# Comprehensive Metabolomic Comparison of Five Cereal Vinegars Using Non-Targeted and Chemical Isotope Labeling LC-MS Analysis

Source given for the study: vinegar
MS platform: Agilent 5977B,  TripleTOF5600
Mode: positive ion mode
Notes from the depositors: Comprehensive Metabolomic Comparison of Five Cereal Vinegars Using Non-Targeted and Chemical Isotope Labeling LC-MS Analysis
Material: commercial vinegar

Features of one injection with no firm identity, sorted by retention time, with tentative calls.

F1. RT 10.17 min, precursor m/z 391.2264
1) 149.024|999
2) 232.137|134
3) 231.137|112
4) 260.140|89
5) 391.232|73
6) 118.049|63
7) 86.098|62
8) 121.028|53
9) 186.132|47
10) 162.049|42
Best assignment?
Likely formula C17H31N3O7 ([M+H]+, ion C17H32N3O7+). The selected precursor is its M+1 isotope peak. Estimated probability 0.89.

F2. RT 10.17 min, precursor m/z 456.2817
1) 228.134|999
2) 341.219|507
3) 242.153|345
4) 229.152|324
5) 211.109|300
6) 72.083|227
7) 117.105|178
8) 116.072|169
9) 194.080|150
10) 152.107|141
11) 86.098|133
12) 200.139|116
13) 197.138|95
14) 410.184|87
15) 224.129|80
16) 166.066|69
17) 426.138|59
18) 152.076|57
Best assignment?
Best ion formula, uncertain: C21H38N5O6+. Estimated probability 0.78.
Annotated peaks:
- 152.107 = C9H14NO+
- 166.066 = C12H8N+
- 200.139 = C9H18N3O2+
- 211.109 = C10H15N2O3+
- 224.129 = C12H18NO3+
- 228.134 = C10H18N3O3+
- 341.219 = C16H29N4O4+

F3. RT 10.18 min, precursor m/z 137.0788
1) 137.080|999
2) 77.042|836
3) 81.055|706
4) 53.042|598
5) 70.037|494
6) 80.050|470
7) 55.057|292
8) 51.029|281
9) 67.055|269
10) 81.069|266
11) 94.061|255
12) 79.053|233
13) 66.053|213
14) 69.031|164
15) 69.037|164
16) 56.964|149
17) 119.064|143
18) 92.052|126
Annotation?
The ion is C8H10NO+. The selected precursor is its M+1 isotope peak.

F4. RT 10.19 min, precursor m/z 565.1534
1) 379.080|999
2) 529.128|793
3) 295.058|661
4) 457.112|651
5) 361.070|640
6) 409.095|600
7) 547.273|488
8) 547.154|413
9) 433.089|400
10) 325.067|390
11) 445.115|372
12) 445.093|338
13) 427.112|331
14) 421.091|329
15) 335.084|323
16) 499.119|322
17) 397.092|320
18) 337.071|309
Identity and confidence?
The ion is C26H29O14+. Class: Flavonoids. Estimated probability 1.00.
Annotated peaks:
- 295.058 = C17H11O5+
- 335.084 = C9H19O13+
- 337.071 = C19H13O6+
- 397.092 = C21H17O8+
- 409.095 = C15H21O13+
- 421.091 = C23H17O8+
- 427.112 = C15H23O14+
- 433.089 = C24H17O8+
- 445.093 = C25H17O8+
- 445.115 = C22H21O10+
- 457.112 = C23H21O10+

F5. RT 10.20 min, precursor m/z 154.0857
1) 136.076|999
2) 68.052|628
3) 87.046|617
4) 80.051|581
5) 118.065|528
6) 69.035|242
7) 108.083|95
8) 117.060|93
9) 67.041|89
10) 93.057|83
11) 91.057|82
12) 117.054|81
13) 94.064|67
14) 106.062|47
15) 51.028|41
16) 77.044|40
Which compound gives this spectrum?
The ion is C8H12NO2+. This ion alone may not settle the call. Some main peaks are unassigned, so the spectrum may be mixed.

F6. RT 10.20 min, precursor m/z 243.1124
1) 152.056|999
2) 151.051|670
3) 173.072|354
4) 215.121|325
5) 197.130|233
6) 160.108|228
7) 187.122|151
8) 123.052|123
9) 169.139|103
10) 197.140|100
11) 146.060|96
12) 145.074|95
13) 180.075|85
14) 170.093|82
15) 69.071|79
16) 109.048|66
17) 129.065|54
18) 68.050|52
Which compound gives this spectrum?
Likely formula C14H14N2O2 ([M+H]+, ion C14H15N2O2+).

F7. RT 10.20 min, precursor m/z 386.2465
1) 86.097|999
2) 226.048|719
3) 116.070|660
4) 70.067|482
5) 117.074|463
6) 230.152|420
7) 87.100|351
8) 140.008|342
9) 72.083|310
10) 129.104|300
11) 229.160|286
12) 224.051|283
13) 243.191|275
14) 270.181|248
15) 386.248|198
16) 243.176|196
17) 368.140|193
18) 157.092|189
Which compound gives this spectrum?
Best ion formula, uncertain: C18H33N4O5+. The selected precursor is its M+1 isotope peak.

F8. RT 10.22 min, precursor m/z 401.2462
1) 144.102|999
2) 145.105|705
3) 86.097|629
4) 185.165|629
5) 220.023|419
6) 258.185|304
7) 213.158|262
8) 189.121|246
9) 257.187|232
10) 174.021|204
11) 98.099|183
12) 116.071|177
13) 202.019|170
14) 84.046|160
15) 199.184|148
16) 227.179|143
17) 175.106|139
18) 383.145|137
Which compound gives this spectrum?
Likely formula C19H33N3O6 ([M+H]+, ion C19H34N3O6+). Class: Carboxylic acids and derivatives. The selected precursor is its M+1 isotope peak. Estimated probability 0.88.

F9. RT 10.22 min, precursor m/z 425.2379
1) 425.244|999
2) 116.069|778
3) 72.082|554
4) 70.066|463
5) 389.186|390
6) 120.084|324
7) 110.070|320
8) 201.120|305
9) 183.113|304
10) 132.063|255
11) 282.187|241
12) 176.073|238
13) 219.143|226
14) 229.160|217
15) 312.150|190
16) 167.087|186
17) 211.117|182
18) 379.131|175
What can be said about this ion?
By mass alone: 72.082 C4H10N+, 70.066 C4H8N+. Possible markers: 70.066 (proline immonium). No confident formula. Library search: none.

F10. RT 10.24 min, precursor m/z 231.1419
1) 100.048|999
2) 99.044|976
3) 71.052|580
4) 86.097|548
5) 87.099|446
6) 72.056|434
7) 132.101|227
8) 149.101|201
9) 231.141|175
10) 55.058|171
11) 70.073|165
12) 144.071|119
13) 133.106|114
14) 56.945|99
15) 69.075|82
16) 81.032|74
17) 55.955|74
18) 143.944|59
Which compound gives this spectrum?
The ion is C11H20NO4+. The selected precursor is its M+1 isotope peak.

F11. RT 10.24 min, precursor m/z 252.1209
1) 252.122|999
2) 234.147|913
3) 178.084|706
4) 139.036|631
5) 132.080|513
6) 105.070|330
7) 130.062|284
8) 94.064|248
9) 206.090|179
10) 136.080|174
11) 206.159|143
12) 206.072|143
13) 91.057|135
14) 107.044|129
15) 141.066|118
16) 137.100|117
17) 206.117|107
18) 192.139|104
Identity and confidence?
Neutral losses: CH2O2 to 206.117. By mass alone: 132.080 C9H10N+. No confident formula. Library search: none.

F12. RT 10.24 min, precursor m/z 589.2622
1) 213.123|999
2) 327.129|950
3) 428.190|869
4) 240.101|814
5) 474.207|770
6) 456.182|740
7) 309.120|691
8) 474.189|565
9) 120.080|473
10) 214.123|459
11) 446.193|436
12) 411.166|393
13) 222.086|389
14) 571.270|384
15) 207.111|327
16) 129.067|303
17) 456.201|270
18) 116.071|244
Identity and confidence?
By mass alone: 116.071 C5H10NO2+. No confident formula. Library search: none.

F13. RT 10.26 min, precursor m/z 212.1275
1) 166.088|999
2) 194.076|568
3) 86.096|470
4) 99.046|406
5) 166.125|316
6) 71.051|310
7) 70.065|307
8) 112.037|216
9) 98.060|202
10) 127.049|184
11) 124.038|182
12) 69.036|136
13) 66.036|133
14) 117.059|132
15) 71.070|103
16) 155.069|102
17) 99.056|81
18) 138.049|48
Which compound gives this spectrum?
Likely formula C11H17NO3 ([M+H]+, ion C11H18NO3+). Some main peaks are unassigned, so the spectrum may be mixed.

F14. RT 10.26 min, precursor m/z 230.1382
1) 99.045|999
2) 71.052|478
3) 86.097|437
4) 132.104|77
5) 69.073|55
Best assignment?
Best ion formula, uncertain: C11H20NO4+. This ion alone may not settle the call. Estimated probability 0.90.
Annotated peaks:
- 86.097 = C5H12N+
- 99.045 = C5H7O2+

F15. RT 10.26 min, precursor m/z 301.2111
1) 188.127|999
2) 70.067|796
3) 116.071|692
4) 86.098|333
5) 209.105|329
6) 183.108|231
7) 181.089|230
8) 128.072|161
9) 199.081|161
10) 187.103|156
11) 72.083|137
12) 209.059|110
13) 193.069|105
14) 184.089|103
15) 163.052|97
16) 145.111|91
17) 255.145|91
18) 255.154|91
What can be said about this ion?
Best ion formula, uncertain: C15H29N2O4+. This scan alone may not settle the call.

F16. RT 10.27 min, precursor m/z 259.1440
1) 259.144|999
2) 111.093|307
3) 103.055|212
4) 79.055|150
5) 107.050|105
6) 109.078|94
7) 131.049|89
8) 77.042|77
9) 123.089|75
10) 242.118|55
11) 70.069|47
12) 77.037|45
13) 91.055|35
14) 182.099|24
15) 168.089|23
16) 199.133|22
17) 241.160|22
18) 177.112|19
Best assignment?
Best ion formula, uncertain: C15H19N2O2+. This scan alone may not settle the call. Estimated probability 0.72.
Annotated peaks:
- 77.037 = C6H5+
- 79.055 = C6H7+
- 91.055 = C7H7+
- 103.055 = C8H7+
- 107.050 = C7H7O+
- 111.093 = C6H11N2+
- 131.049 = C9H7O+
- 242.118 = C15H16NO2+ (loss of NH3)
- 259.144 = C15H19N2O2+ (precursor)

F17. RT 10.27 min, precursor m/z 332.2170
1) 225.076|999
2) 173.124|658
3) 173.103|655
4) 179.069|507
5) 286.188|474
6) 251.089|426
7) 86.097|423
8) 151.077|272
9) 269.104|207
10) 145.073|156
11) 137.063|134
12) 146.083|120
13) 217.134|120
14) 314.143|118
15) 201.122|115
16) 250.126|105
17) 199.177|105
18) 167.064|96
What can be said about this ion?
The ion is C15H30N3O5+. This scan alone may not settle the call.

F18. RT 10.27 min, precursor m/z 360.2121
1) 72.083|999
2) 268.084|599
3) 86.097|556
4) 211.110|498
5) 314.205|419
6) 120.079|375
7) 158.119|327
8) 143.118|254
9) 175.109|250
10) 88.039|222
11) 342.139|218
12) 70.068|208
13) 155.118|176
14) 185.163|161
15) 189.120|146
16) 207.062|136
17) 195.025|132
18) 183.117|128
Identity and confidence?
By mass alone: 158.119 C8H16NO2+, 88.039 C3H6NO2+, 86.097 C5H12N+. Possible markers: 86.097 (leucine or isoleucine immonium). No confident formula. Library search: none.

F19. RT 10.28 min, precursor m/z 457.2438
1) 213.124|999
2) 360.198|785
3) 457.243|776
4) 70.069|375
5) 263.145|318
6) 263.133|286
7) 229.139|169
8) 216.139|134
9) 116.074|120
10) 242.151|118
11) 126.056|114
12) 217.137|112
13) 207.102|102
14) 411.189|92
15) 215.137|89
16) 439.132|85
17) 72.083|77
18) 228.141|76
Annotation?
Best ion formula, uncertain: C24H33N4O5+. Estimated probability 0.54.
Annotated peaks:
- 126.056 = C6H8NO2+
- 207.102 = C12H15O3+
- 213.124 = C10H17N2O3+
- 216.139 = C14H18NO+
- 242.151 = C11H20N3O3+
- 263.133 = C9H19N4O5+
- 263.145 = C19H19O+
- 411.189 = C23H27N2O5+ (loss of CH6N2)
- 457.243 = C24H33N4O5+ (precursor)

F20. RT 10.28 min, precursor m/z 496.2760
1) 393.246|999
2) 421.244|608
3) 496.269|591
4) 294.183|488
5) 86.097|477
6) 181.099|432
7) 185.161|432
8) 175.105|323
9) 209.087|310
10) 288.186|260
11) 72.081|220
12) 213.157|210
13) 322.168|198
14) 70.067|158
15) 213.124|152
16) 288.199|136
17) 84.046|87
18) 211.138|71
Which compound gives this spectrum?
Neutral losses: C2H5NO2 to 421.244. By mass alone: 86.097 C5H12N+, 72.081 C4H10N+. Possible markers: 86.097 (leucine or isoleucine immonium). No confident formula. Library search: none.

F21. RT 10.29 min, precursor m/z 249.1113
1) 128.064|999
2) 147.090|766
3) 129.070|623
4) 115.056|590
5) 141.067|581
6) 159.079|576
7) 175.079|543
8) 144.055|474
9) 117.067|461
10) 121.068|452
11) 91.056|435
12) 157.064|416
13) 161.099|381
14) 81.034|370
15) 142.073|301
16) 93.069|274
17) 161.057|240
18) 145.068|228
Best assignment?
By mass alone: 129.070 C10H9+, 81.034 C5H5O+. No confident formula. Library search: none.

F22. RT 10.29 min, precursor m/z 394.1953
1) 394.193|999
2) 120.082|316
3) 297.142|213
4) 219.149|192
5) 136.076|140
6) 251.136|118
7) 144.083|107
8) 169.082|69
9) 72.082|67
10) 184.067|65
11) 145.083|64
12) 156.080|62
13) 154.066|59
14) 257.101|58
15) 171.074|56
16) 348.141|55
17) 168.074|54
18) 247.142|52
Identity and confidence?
Best ion formula, uncertain: C17H29N3NaO6+. This ion alone may not settle the call. Estimated probability 0.77.
Annotated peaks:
- 72.082 = C4H10N+
- 120.082 = C8H10N+
- 136.076 = C8H10NO+
- 154.066 = C11H8N+
- 156.080 = C11H10N+
- 168.074 = C5H11N3NaO2+
- 171.074 = C5H12N2NaO3+
- 219.149 = C13H19N2O+
- 247.142 = C12H20N2NaO2+
- 251.136 = C11H20N2NaO3+
- 297.142 = C12H22N2NaO5+ (loss of C5H7NO)
- 348.141 = C16H23NNaO6+ (loss of CH6N2)
- 394.193 = C17H29N3NaO6+ (precursor)

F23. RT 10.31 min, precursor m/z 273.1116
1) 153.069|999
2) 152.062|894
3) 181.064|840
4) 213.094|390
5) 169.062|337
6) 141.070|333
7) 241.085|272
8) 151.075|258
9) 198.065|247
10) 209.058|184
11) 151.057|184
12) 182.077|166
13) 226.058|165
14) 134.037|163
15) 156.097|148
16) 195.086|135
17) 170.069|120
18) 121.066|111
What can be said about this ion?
Neutral losses: CH4O to 241.085, C5H8O4 to 141.070. By mass alone: 141.070 C11H9+, 121.066 C8H9O+. No confident formula. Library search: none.

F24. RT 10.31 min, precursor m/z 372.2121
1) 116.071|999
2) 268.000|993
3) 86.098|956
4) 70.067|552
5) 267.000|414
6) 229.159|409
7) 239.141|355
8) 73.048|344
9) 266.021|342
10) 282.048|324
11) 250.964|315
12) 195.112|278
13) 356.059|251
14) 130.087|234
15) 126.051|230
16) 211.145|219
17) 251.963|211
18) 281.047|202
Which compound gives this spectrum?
Likely formula C17H29N3O6 ([M+H]+, ion C17H30N3O6+).

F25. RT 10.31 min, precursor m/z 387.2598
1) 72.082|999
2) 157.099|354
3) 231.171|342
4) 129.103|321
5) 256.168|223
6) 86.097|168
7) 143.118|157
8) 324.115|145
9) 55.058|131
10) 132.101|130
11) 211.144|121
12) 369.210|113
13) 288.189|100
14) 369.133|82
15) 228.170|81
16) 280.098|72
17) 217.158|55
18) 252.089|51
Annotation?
The ion is C18H35N4O5+. This ion alone may not settle the call. Estimated probability 0.90.
Annotated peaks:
- 86.097 = C5H12N+
- 129.103 = C6H13N2O+
- 132.101 = C6H14NO2+
- 143.118 = C7H15N2O+
- 157.099 = C7H13N2O2+
- 211.144 = C11H19N2O2+
- 217.158 = C15H21O+
- 228.170 = C11H22N3O2+
- 231.171 = C11H23N2O3+
